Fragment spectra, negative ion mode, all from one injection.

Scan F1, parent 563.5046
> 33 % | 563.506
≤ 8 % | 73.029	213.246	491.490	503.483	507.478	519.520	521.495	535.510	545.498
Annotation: Ion formula C36H67O4-; adduct and structure open. A better scan would help confirm this. RT = 7.8 min Collision energy 28.
Annotated peaks: 73.029: C3H5O2-; 503.483: C34H63O2- (loss of C2H4O2); 507.478: C33H63O3- (loss of C3H4O); 521.495: C34H65O3- (loss of C2H2O); 535.510: C35H67O3- (loss of CO); 563.506: precursor

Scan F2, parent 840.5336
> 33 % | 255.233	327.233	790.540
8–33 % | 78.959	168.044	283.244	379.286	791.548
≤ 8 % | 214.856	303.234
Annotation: Tentative composition C46H80ClNO8P-. RT = 8.3 min Collision energy 28.
Annotated peaks: 255.233: C16H31O2-; 283.244: C21H31-; 303.234: C20H31O2-; 327.233: C22H31O2-; 379.286: C23H39O4-

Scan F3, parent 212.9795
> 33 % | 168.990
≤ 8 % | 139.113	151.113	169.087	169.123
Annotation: [M-H]- of C4HF7O2; probably PFBA, O=C(O)C(F)(F)C(F)(F)C(F)(F)F or a near isomer. Class: Alkyl halides. RT = 8.1 min Collision energy 28.
Structure candidates for C4HF7O2 [M-H]-, most likely first: 0.49 PFBA, O=C(O)C(F)(F)C(F)(F)C(F)(F)F; 0.51 not listed
Annotated peaks: 168.990: C3F7- (loss of CO2)

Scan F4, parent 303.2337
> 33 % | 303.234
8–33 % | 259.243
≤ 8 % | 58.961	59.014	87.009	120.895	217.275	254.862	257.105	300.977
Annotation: Ion formula C20H31O2-; adduct and structure open. A better scan would help confirm this. RT = 8.0 min Collision energy 28.

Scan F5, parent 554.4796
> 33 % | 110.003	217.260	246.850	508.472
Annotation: Ion formula C33H64NO5-; adduct and structure open. A better scan would help confirm this. Some main peaks are unassigned, so the spectrum may be mixed. RT = 8.5 min Collision energy 28.

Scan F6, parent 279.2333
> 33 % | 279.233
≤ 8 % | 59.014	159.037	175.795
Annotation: Tentative composition C18H31O2-. May be an in-source fragment. RT = 8.0 min Collision energy 28.

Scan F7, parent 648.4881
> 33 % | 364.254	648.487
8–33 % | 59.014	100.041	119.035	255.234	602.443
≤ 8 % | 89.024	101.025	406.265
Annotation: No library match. Formula: undetermined. Small ions: 119.035 C4H7O4-, 101.025 C4H5O3-, 100.041 C4H6NO2-, 89.024 C3H5O3-, 59.014 C2H3O2-. RT = 7.8 min Collision energy 28.

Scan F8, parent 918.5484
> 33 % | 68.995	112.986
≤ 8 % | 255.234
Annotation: Tentative composition C48H82NNaO12P-. This ion alone may not settle the call. RT = 8.3 min Collision energy 28.
Annotated peaks: 68.995: CH2NaO2-; 112.986: C2H2NaO4-

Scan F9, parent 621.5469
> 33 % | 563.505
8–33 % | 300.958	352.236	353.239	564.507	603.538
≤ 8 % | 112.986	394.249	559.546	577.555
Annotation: Ion C39H73O5-, likely [M-H]- of C39H74O5; structure open. RT = 7.9 min Collision energy 28.
Annotated peaks: 559.546: C38H71O2- (loss of CH2O3); 563.505: C36H67O4- (loss of C3H6O); 603.538: C39H71O4- (loss of H2O)

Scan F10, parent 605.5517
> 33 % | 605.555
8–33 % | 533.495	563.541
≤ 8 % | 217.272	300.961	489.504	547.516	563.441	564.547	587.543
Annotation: Tentative composition C39H73O4-. A better scan would help confirm this. RT = 8.1 min Collision energy 28.
Annotated peaks: 489.504: C34H65O-; 533.495: C35H65O3- (loss of C4H8O); 563.541: C37H71O3- (loss of C2H2O); 587.543: C39H71O3- (loss of H2O); 605.555: precursor

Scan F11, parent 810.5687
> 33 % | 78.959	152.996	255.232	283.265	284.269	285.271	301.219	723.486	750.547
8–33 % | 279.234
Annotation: Tentative composition C45H81NO9P-. This ion alone may not settle the call. The spectrum may be mixed. RT = 8.4 min Collision energy 28.
Annotated peaks: 78.959: O3P-; 152.996: C3H6O5P-; 255.232: C16H31O2-; 279.234: C18H31O2-; 283.265: C18H35O2-; 723.486: C40H70NO8P-•; 750.547: C43H77NO7P- (loss of C2H4O2)

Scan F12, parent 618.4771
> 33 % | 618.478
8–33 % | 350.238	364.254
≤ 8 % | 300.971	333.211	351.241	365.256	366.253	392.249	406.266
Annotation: Ion C34H68NO6S-, likely [M-H]- of C34H69NO6S; structure open. Class: Fatty Acyls. RT = 8.0 min Collision energy 28.
Structure candidates for C34H69NO6S [M-H]-, most likely first: 0.49 Sulfobacin A, CC(C)CCCCCCCCCCCC(O)CC(=O)NC(CS(=O)(=O)O)C(O)CCCCCCCCCCCC(C)C; 0.51 not listed
Annotated peaks: 333.211: C17H33O4S-; 350.238: C17H36NO4S-; 364.254: C18H38NO4S-; 392.249: C19H38NO5S-; 618.478: precursor

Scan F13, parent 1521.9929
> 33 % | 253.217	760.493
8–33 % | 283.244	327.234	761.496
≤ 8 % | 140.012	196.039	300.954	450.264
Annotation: Ion formula C86H143N2O16P2-; adduct and structure open. This ion alone may not settle the call. Some main peaks are unassigned, so the spectrum may be mixed. RT = 8.1 min Collision energy 28.

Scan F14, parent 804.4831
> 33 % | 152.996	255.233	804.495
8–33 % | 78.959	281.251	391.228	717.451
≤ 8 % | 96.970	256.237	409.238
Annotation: Tentative composition C44H71NO10P-. RT = 7.9 min Collision energy 28.
Annotated peaks: 78.959: O3P-; 152.996: C3H6O5P-; 255.233: C16H31O2-; 391.228: C26H31O3-; 717.451: C41H66O8P- (loss of C3H5NO2)

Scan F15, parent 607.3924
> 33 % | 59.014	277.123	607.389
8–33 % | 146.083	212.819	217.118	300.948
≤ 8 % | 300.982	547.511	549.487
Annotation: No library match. Formula: undetermined. Small ions: 146.083 C6H12NO3-, 59.014 C2H3O2-. RT = 7.9 min Collision energy 28.

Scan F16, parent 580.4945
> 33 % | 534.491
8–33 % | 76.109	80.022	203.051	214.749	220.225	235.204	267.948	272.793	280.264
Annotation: Ion formula C35H66NO5-; adduct and structure open. Class: Fatty Acyls. A better scan would help confirm this. RT = 8.5 min Collision energy 28.
Annotated peaks: 280.264: C18H34NO-; 534.491: C34H64NO3- (loss of CH2O2)

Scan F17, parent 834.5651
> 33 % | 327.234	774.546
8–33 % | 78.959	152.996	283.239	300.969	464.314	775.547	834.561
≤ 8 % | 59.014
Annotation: Likely the lipid PC O-38:7 (C46H80NO7P, [M+HCOO]-). RT = 8.4 min Collision energy 28.
Annotated peaks: 59.014: C2H3O2-; 78.959: O3P-; 152.996: C3H6O5P-; 327.234: C22H31O2-; 464.314: C23H47NO6P-; 774.546: C45H77NO7P- (loss of C2H4O2); 834.561: precursor

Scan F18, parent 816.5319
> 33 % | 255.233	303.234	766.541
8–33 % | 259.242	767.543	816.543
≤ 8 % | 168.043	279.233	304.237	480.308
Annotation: Likely the lipid PC 36:4 (C44H80NO8P, [M+Cl]-). RT = 8.4 min Collision energy 28.
Annotated peaks: 255.233: C16H31O2-; 279.233: C18H31O2-; 303.234: C20H31O2-

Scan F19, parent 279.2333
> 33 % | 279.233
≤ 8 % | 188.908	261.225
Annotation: Tentative composition C18H31O2-. A better scan would help confirm this. RT = 8.4 min Collision energy 28.

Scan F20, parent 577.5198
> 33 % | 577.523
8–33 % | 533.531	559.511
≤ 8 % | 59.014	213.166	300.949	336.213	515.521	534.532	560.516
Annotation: Tentatively the lipid FA 37:2;O2 (C37H70O4, [M-H]-). RT = 7.9 min Collision energy 28.
Annotated peaks: 59.014: C2H3O2-; 213.166: C16H21-; 515.521: C36H67O- (loss of CH2O3); 533.531: C36H69O2- (loss of CO2); 559.511: C37H67O3- (loss of H2O); 577.523: precursor

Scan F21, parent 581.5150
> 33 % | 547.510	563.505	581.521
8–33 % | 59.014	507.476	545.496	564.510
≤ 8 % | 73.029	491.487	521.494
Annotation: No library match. Tentative formulas, best first: C36H69O5-, score 0.96. Top candidate: [M-H]- of C36H70O5. Assuming C36H69O5-: fragment formulas: 563.505 C36H67O4-, 545.496 C36H65O3-, 521.494 C34H65O3-, 73.029 C3H5O2-, 59.014 C2H3O2-. Mass differences fit H2O to 563.505. RT = 7.9 min Collision energy 28.

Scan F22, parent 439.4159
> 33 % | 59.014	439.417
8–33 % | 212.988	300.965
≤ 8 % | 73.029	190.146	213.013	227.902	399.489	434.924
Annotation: Tentative composition C28H55O3-. A better scan would help confirm this. RT = 8.2 min Collision energy 28.
Structure candidates for C28H56O3 [M-H]-, most likely first: 0.08 3-hydroxyoctacosanoic acid, CCCCCCCCCCCCCCCCCCCCCCCCCC(O)CC(=O)O; 0.92 not listed
Annotated peaks: 59.014: C2H3O2-; 73.029: C3H5O2-; 439.417: precursor

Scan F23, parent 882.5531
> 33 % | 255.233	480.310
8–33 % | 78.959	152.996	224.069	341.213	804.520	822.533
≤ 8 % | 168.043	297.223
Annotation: Ion C47H81NO12P-, likely [M+HCOO]- of C46H80NO10P; structure open. Class: Glycerophospholipids. RT = 7.8 min Collision energy 28.
Annotated peaks: 78.959: O3P-; 152.996: C3H6O5P-; 168.043: C4H11NO4P-; 224.069: C7H15NO5P-; 255.233: C16H31O2-; 297.223: C21H29O-; 341.213: C22H29O3-; 480.310: C23H47NO7P-; 804.520: C45H75NO9P- (loss of C2H6O3); 822.533: C45H77NO10P- (loss of C2H4O2)

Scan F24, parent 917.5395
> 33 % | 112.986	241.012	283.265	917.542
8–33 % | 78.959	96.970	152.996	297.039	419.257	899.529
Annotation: Tentative composition C47H82O15P-. Class: Glycerophospholipids. RT = 7.9 min Collision energy 28.
Annotated peaks: 78.959: O3P-; 96.970: H2O4P-; 152.996: C3H6O5P-; 241.012: C6H10O8P-; 283.265: C18H35O2-; 297.039: C9H14O9P-; 419.257: C21H40O6P-; 899.529: C47H80O14P- (loss of H2O); 917.542: precursor

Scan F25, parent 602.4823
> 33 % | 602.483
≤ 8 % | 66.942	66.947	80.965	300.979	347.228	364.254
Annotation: Tentative composition C34H68NO5S-. A better scan would help confirm this. RT = 8.4 min Collision energy 28.

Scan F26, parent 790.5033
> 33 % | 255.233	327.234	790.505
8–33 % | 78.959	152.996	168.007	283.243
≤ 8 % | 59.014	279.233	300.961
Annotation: Ion C44H73NO9P-, likely [M-H]- of C44H74NO9P; structure open. Class: Glycerophospholipids. RT = 8.1 min Collision energy 28.
Structure candidates for C44H74NO9P [M-H]-, most likely first: 0.09 CCC=CCC=CCC=CCC=CCC=CCC=CCCC(=O)OC(COC(=O)CCCCCCCCCCCCCCC)COP(=O)(O)OCCNC=O (in silico); 0.03 CCC=CCC=CCC=CCC=CCC=CCC=CCCC(=O)OCC(COP(=O)(O)OCCNC(=O)CCCCCCCCCCCCC)OC(=O)CC; 0.88 not listed
Annotated peaks: 59.014: C2H3O2-; 78.959: O3P-; 152.996: C3H6O5P-; 168.007: C3H7NO5P-; 255.233: C16H31O2-; 279.233: C18H31O2-; 283.243: C21H31-; 327.234: C22H31O2-; 790.505: precursor

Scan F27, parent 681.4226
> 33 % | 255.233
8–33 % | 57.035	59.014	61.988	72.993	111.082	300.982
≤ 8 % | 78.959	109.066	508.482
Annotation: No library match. Formula: undetermined. Small ions: 111.082 C7H11O-, 109.066 C7H9O-, 59.014 C2H3O2-, 57.035 C3H5O-. RT = 7.8 min Collision energy 28.

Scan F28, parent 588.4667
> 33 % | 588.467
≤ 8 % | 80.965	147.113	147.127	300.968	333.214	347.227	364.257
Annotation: Ion formula C33H66NO5S-; adduct and structure open. A better scan would help confirm this. RT = 8.2 min Collision energy 28.

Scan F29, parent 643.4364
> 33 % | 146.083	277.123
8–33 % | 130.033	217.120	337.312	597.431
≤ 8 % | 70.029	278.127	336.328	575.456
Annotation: Tentative composition C34H63N2O7S-. RT = 7.9 min Collision energy 28.
Annotated peaks: 70.029: C3H4NO-; 130.033: C5H8NOS-; 146.083: C6H12NO3-; 217.120: C9H17N2O4-; 336.328: C22H42NO-; 337.312: C22H41O2-; 597.431: C33H61N2O5S- (loss of CH2O2)

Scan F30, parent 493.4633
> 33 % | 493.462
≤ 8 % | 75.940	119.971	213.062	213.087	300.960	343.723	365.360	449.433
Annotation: Tentative composition C32H61O3-. A better scan would help confirm this. RT = 7.8 min Collision energy 28.

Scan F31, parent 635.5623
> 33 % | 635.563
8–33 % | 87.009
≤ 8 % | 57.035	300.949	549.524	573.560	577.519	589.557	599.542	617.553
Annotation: Tentative composition C40H75O5-. RT = 8.0 min Collision energy 28.
Annotated peaks: 57.035: C3H5O-; 87.009: C3H3O3-; 577.519: C37H69O4- (loss of C3H6O); 589.557: C39H73O3- (loss of CH2O2); 599.542: C40H71O3- (loss of 2 H2O); 617.553: C40H73O4- (loss of H2O); 635.563: precursor

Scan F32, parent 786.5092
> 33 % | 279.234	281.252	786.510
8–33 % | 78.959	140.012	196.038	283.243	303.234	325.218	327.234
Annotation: Ion C43H74NNaO8P-, likely [M+Na-2H]- of C43H76NO8P; structure open. This ion alone may not settle the call. RT = 8.2 min Collision energy 28.
Annotated peaks: 78.959: O3P-; 279.234: C18H31O2-; 283.243: C21H31-; 303.234: C20H31O2-; 325.218: C22H29O2-; 327.234: C22H31O2-; 786.510: precursor

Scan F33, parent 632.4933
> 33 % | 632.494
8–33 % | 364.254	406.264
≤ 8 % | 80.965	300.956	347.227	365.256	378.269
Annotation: Ion C35H70NO6S-, likely [M-H]- of C35H71NO6S; structure open. Class: Fatty Acyls. RT = 8.1 min Collision energy 28.
Structure candidates for C35H71NO6S [M-H]-, most likely first: 0.19 CC(C)CCCCCCCCCCCCC(O)C(CS(=O)(=O)O)NC(=O)CC(O)CCCCCCCCCCCC(C)C (in silico); 0.81 not listed
Annotated peaks: 347.227: C18H35O4S-; 364.254: C18H38NO4S-; 406.264: C20H40NO5S-; 632.494: precursor

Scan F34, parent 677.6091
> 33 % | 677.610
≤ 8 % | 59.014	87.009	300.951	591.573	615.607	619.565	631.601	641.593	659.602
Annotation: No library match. Formula: undetermined. Small ions: 87.009 C3H3O3-, 59.014 C2H3O2-. RT = 8.4 min Collision energy 28.

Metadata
Species: Mus musculus
Mass spectrometer: Thermo Q Exactive HF hybrid Orbitrap
Study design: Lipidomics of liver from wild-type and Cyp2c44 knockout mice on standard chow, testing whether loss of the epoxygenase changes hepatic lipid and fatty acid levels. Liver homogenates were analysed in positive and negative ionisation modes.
Medium: standard chow diet
Material: liver
Project: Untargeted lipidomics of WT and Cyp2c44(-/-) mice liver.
